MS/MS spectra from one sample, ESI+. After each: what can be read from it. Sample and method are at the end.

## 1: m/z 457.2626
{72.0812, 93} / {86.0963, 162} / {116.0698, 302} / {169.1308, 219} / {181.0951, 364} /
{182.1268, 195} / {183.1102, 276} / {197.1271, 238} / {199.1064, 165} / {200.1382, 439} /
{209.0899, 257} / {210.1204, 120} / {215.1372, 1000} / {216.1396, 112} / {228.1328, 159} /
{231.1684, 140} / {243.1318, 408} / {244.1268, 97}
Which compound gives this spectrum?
By mass alone: 86.0963 C5H12N+, 72.0812 C4H10N+. Commonly read as 86.0963 (leucine or isoleucine immonium), though other structures fit. Retention 3.4 min.

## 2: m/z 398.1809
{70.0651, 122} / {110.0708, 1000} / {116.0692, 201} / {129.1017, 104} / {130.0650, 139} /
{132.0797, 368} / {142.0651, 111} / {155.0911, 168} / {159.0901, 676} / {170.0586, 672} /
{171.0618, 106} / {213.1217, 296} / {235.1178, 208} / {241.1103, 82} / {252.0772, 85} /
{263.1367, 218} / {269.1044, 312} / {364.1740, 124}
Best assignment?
By mass alone: 142.0651 C10H8N+, 130.0650 C9H8N+, 129.1017 C6H13N2O+, 110.0708 C5H8N3+, 70.0651 C4H8N+. Commonly read as 110.0708 (histidine immonium), though other structures fit. Retention 3.3 min.

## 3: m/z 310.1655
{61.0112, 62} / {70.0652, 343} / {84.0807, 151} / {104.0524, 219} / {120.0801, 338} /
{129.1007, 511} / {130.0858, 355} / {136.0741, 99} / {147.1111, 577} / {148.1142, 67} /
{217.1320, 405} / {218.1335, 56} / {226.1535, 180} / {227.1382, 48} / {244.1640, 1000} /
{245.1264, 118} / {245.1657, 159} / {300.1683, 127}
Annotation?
By mass alone: 130.0858 C6H12NO2+, 120.0801 C8H10N+, 84.0807 C5H10N+, 70.0652 C4H8N+. Commonly read as 120.0801 (phenylalanine immonium), 84.0807 (lysine or pipecolate immonium), 70.0652 (proline immonium), though other structures fit. Retention 3.3 min.

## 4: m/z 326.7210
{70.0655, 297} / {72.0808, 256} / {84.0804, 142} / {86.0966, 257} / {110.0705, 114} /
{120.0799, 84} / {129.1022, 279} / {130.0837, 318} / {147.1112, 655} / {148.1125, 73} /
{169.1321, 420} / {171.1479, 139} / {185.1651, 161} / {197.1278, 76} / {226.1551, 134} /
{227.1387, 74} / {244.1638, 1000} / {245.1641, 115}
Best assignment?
By mass alone: 86.0966 C5H12N+, 84.0804 C5H10N+, 72.0808 C4H10N+, 70.0655 C4H8N+. Commonly read as 86.0966 (leucine or isoleucine immonium), 70.0655 (proline immonium), though other structures fit. Retention 3.3 min.

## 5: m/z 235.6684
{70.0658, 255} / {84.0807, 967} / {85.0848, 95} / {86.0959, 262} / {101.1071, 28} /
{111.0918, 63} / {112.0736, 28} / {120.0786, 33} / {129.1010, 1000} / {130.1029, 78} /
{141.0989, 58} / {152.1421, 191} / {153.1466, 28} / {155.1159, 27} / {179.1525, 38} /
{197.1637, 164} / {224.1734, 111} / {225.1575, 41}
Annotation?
Unknown. Retention 3.4 min.

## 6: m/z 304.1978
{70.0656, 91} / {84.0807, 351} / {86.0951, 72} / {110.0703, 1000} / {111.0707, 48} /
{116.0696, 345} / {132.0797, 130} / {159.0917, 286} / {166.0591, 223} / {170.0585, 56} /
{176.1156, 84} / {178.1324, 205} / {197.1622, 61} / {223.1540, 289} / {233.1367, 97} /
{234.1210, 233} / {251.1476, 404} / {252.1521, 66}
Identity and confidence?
By mass alone: 84.0807 C5H10N+, 70.0656 C4H8N+. Commonly read as 84.0807 (lysine or pipecolate immonium), though other structures fit. Retention 3.3 min.

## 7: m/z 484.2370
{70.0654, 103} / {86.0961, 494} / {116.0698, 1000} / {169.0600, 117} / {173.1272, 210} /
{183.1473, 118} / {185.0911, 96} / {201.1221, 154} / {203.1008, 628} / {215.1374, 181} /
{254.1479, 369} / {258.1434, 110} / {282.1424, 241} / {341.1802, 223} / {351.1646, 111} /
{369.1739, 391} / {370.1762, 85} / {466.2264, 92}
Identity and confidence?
By mass alone: 169.0600 C7H9N2O3+, 86.0961 C5H12N+, 70.0654 C4H8N+. Commonly read as 86.0961 (leucine or isoleucine immonium), though other structures fit. Retention 3.3 min.

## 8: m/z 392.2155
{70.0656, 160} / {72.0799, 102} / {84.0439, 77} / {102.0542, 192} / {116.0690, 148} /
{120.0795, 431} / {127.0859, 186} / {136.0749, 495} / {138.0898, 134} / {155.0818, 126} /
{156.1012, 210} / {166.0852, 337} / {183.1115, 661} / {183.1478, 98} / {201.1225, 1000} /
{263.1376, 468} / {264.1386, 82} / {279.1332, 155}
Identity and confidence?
By mass alone: 155.0818 C7H11N2O2+, 127.0859 C6H11N2O+, 84.0439 C4H6NO+. Retention 3.2 min.

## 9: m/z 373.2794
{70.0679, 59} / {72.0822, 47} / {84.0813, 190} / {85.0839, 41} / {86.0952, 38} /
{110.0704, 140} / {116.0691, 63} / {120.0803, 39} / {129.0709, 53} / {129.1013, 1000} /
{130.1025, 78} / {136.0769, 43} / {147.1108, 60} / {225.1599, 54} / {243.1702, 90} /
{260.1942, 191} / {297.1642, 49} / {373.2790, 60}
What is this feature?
[M+H]+ of C18H36N4O4; a weak lead is Lys-Ile-Leu, CCC(C)C(NC(=O)C(N)CCCCN)C(=O)NC(CC(C)C)C(=O)O or something close to it. Class: Polypeptides. (p = 0.52). Retention 3.1 min.
Annotated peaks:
- 84.0813: C5H10N+
- 110.0704: C5H8N3+
- 129.1013: C6H13N2O+
- 225.1599: C12H21N2O2+
- 243.1702: C12H23N2O3+
- 373.2790: precursor

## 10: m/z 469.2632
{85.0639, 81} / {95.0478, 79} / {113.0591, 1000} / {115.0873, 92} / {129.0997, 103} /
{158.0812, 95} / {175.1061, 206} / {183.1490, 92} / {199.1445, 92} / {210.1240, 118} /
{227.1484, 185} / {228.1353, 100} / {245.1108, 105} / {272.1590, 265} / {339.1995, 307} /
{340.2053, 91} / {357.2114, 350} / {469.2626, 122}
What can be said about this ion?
By mass alone: 158.0812 C7H12NO3+, 113.0591 C6H9O2+. Retention 3.1 min.

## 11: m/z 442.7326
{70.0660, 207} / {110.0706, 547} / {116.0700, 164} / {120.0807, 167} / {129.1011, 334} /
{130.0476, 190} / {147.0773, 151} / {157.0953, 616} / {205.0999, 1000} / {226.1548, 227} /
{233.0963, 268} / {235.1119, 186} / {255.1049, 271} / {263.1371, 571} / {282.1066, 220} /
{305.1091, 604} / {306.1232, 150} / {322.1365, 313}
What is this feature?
By mass alone: 120.0807 C8H10N+, 116.0700 C5H10NO2+, 110.0706 C5H8N3+. Commonly read as 120.0807 (phenylalanine immonium), 110.0706 (histidine immonium), though other structures fit. Retention 3.2 min.

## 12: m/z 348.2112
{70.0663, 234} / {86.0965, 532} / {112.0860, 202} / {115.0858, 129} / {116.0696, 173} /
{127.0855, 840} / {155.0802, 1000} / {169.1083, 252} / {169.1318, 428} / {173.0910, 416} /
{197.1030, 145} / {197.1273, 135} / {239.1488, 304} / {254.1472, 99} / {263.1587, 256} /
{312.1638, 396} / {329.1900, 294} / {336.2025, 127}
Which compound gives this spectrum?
By mass alone: 169.1083 C7H13N4O+, 86.0965 C5H12N+. Commonly read as 86.0965 (leucine or isoleucine immonium), though other structures fit. Retention 3.2 min.

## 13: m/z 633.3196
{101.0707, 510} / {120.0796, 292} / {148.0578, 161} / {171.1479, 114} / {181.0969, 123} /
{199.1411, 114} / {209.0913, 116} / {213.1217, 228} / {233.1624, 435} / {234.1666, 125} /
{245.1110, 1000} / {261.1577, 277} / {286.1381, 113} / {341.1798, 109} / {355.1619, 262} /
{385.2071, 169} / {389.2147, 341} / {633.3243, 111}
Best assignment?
By mass alone: 101.0707 C4H9N2O+. Retention 3.4 min.

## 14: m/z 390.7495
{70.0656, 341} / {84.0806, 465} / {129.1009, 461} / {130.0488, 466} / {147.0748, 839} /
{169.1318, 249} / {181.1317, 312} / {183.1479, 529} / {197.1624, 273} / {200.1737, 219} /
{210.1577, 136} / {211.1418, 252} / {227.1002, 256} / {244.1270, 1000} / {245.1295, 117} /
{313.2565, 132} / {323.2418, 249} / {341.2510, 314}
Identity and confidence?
By mass alone: 84.0806 C5H10N+, 70.0656 C4H8N+. Commonly read as 84.0806 (lysine or pipecolate immonium), 70.0656 (proline immonium), though other structures fit. Retention 3.4 min.

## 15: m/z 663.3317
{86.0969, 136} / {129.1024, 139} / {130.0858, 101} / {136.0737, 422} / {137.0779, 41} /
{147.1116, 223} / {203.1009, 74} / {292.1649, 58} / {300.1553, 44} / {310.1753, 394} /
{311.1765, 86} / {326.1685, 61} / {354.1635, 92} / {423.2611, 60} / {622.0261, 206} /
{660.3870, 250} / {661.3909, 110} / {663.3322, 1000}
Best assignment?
By mass alone: 130.0858 C6H12NO2+, 129.1024 C6H13N2O+. Retention 3.1 min.

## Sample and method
Source given for the study: food fermentation metagenome
Acquired on: maXis
Preparation in this study: Standard ethanol extraction; C18 reversed-phase UHPLC on a Bruker maXis Impact, positive polarity LC-MS/MS.
Material: natural cheese
Food category: Cheese_goat_semi_hard_or_soft
Extract: ethanol
Method: C18 RP-UHPLC, positive, maXis Impact
Title: GFOP - Food - Plate7 cheese
Accession: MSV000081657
